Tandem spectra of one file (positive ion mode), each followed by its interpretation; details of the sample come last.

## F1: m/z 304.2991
58.0656 ... 19 <C3H8N+>
91.0542 ... 51 <C7H7+>
92.0577 ... 2
212.2374 ... 29 <C14H30N+>
213.2411 ... 2
304.2992 ... 100 <precursor>
Assignment: Likely Benzododecinium, CCCCCCCCCCCC[N+](C)(C)Cc1ccccc1 or a close isomer (C21H38N, [M]+). Likely class: Benzene and substituted derivatives. Eluted at 256 s.
Structure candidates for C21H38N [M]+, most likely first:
- Benzododecinium, CCCCCCCCCCCC[N+](C)(C)Cc1ccccc1: 0.70
- something else: 0.30

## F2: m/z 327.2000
73.0290 ... 14 <C3H5O2+>
80.9479 ... 58
82.9449 ... 10
87.0440 ... 7 <C4H7O2+>
89.0598 ... 100 <C4H9O2+ (*CCOCCO)>
133.0859 ... 53 <C6H13O3+ (*CCOCCOCCO)>
161.9508 ... 7
177.1126 ... 15 <C8H17O4+ (*CCOCCOCCOCCO)>
283.1748 ... 12 <C12H27O7+>
322.7857 ... 7
Assignment: [M+H]+ of C14H30O8, probably heptaethylene glycol, OCCOCCOCCOCCOCCOCCOCCO. Likely class: Organooxygen compounds. Eluted at 257 s.
Structure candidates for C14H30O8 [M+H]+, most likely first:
- heptaethylene glycol, OCCOCCOCCOCCOCCOCCOCCO: 0.71
- something else: 0.29

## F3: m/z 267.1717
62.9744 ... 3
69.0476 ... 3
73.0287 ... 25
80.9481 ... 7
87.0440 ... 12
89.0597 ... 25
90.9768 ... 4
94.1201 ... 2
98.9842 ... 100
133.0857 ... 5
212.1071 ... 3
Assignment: Fragments with one fitting formula: 89.0597 C4H9O2+, 87.0440 C4H7O2+, 73.0287 C3H5O2+. Possible markers: 89.0597 (polyethylene glycol unit). Tentative formulas, best first: C12H28O4P+ (score 0.68, explains 70%); C14H28KO2+ (score 0.10, explains 64%). The first would be C12H27O4P as [M+H]+. Eluted at 257 s.

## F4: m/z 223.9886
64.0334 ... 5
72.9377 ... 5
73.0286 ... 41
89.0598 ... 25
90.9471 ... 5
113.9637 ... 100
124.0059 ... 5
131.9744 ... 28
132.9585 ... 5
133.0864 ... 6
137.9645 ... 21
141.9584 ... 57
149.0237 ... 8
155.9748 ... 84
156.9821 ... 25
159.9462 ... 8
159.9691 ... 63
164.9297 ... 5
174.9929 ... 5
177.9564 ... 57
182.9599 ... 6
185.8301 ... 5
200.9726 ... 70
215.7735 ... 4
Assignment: Likely inorganic or metal-containing ion. Eluted at 258 s.

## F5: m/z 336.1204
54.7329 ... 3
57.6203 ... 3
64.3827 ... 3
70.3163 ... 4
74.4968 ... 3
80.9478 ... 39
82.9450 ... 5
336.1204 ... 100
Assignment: Ion formula C18H19NNaO4+; adduct and structure open. This ion alone may not settle the call. Eluted at 258 s.

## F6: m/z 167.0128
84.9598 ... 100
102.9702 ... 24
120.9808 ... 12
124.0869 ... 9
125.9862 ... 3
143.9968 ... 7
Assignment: Likely inorganic or metal-containing ion. Eluted at 258 s.

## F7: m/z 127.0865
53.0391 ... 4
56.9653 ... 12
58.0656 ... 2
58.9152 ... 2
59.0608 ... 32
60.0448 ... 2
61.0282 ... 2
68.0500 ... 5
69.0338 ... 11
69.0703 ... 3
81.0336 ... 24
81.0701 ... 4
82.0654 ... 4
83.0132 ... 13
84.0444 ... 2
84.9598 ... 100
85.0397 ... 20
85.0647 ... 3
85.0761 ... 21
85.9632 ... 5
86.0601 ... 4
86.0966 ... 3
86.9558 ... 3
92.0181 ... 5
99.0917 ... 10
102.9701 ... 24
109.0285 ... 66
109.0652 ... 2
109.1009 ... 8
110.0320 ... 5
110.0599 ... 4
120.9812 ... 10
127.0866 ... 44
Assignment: C6H11N2O+; most likely C6H10N2O as [M+H]+. No structure assigned. Eluted at 259 s.

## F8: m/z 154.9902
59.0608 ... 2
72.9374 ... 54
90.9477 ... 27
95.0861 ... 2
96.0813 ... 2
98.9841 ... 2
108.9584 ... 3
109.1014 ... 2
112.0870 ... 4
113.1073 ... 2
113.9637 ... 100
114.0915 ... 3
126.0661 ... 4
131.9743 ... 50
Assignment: Likely inorganic or metal-containing ion. Eluted at 259 s.

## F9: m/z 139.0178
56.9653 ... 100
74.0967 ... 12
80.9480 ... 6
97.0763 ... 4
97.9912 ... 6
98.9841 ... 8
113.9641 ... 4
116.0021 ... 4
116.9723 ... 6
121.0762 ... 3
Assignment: Likely inorganic or metal-containing ion. Eluted at 262 s.

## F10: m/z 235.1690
57.0704 ... 16 <C4H9+ (*C(C)(C)C)>
83.0217 ... 2
84.9601 ... 2
116.0423 ... 2
125.0321 ... 2
137.9104 ... 2
179.1069 ... 24 <C11H15O2+ (*c1cc(C=O)cc(C(C)(C)C)c1O)>
235.1692 ... 100 <precursor>
Assignment: [M+H]+ of C15H22O2, probably 3,5-Ditert-butyl-4-hydroxybenzaldehyde, CC(C)(C)c1cc(C=O)cc(C(C)(C)C)c1O. Eluted at 262 s.
Structure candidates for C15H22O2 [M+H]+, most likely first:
- 3,5-Ditert-butyl-4-hydroxybenzaldehyde, CC(C)(C)c1cc(C=O)cc(C(C)(C)C)c1O: 0.76
- 3,5-Di-tert-butylsalicylaldehyde, CC(C)(C)c1cc(C=O)c(O)c(C(C)(C)C)c1: 0.11
- something else: 0.13

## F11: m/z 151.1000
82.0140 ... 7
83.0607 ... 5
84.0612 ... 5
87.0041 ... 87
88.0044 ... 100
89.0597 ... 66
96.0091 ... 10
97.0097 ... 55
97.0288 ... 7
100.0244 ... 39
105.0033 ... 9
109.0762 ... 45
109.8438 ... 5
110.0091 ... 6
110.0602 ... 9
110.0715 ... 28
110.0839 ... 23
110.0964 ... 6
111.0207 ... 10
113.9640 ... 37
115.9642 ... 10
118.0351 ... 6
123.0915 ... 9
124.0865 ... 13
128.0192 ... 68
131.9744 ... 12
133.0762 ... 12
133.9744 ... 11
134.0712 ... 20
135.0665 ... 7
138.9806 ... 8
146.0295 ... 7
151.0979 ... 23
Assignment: Fragments with one fitting formula: 110.0964 C7H12N+, 83.0607 C4H7N2+. Eluted at 263 s.

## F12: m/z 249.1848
57.0704 ... 17 <C4H9+>
80.9480 ... 13
81.0701 ... 4 <C6H9+>
124.0869 ... 6
125.0909 ... 2
137.0598 ... 9 <C8H9O2+>
162.0425 ... 11
193.1224 ... 72 <C12H17O2+>
194.1260 ... 3
249.1848 ... 100 <precursor>
Assignment: [M+H]+ of C16H24O2; best candidate, uncertain: 3',5'-Bis(tert-butyl)-4'-hydroxyacetophenone, CC(=O)c1cc(C(C)(C)C)c(O)c(C(C)(C)C)c1. Eluted at 264 s.
Structure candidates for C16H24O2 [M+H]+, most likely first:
- 3',5'-Bis(tert-butyl)-4'-hydroxyacetophenone, CC(=O)c1cc(C(C)(C)C)c(O)c(C(C)(C)C)c1: 0.70
- methyl 3,5-ditert-butylbenzoate, COC(=O)c1cc(C(C)(C)C)cc(C(C)(C)C)c1: 0.06
- 3,5-ditert-butyl-2-methoxybenzaldehyde, COc1c(C=O)cc(C(C)(C)C)cc1C(C)(C)C: 0.04
- something else: 0.20

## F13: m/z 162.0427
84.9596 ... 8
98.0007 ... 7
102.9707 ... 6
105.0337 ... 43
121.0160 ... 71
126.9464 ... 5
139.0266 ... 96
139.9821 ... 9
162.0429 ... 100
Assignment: Likely calcium adduct ion: CaC2H10N4O2+. Eluted at 266 s.

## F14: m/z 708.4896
55.0020 ... 3
56.9053 ... 3
57.0703 ... 51 <C4H9+ (*C(C)(C)C)>
82.9446 ... 4
87.0445 ... 20 <C4H7O2+>
89.0597 ... 100 <C4H9O2+ (*CCOCCO)>
121.0651 ... 19 <C8H9O+>
131.0707 ... 6 <C6H11O3+>
133.0858 ... 67 <C6H13O3+ (*CCOCCOCCO)>
147.0813 ... 8 <C10H11O+>
175.0974 ... 7 <C8H15O4+>
177.1130 ... 15 <C8H17O4+ (*CCOCCOCCOCCO)>
191.1076 ... 4 <C12H15O2+>
202.8053 ... 4
233.1901 ... 10 <C16H25O+ (*CCOc1ccc(C(C)(C)CC(C)(C)C)cc1)>
259.2940 ... 5
277.2170 ... 31 <C18H29O2+ (*CCOCCOc1ccc(C(C)(C)CC(C)(C)C)cc1)>
Assignment: [M+NH4]+ of C36H66O12, probably Octoxynol-11, CC(C)(C)CC(C)(C)c1ccc(OCCOCCOCCOCCOCCOCCOCCOCCOCCOCCOCCO)cc1. Likely class: Benzene and substituted derivatives. Eluted at 267 s.
Structure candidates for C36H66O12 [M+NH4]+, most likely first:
- Octoxynol-11, CC(C)(C)CC(C)(C)c1ccc(OCCOCCOCCOCCOCCOCCOCCOCCOCCOCCOCCO)cc1: 0.75
- CCCCCCCCc1ccc(OCCOCCOCCOCCOCCOCCOCCOCCOCCOCCOCCO)cc1: 0.03
- something else: 0.22

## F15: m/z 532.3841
53.9398 ... 2
57.0704 ... 48 <C4H9+ (*C(C)(C)C)>
58.0189 ... 3
80.9480 ... 6
87.0445 ... 5 <C4H7O2+>
89.0597 ... 100
92.9635 ... 3
121.0649 ... 35 <C8H9O+>
126.8872 ... 3
133.0860 ... 72
147.0808 ... 11 <C10H11O+>
165.0909 ... 25 <C10H13O2+>
177.1130 ... 18
209.1177 ... 12 <C12H17O3+>
211.1326 ... 3
233.1896 ... 27 <C16H25O+ (*CCOc1ccc(C(C)(C)CC(C)(C)C)cc1)>
277.2161 ... 34 <C18H29O2+ (*CCOCCOc1ccc(C(C)(C)CC(C)(C)C)cc1)>
315.1813 ... 4
321.2419 ... 3
341.0219 ... 3
374.0176 ... 3
381.4135 ... 3
403.2318 ... 28 <C20H35O8+ (*c1ccc(OCCOCCOCCOCCOCCOCCOCCO)cc1)>
447.3494 ... 3
515.3574 ... 20 <C28H51O8+>
Assignment: [M+NH4]+ of C28H50O8, probably CC(C)(C)CC(C)(C)c1ccc(OCCOCCOCCOCCOCCOCCOCCO)cc1. Likely class: Benzene and substituted derivatives. Eluted at 269 s.
Structure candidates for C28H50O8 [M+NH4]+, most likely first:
- CC(C)(C)CC(C)(C)c1ccc(OCCOCCOCCOCCOCCOCCOCCO)cc1: 0.77
- something else: 0.23

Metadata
Acquired on: Q Exactive
Preparation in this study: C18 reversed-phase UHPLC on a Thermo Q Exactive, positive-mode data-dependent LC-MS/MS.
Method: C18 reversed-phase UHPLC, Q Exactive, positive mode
Run type: standard
Material: standard mix
Project: EMP 500 Metabolomics
Tags: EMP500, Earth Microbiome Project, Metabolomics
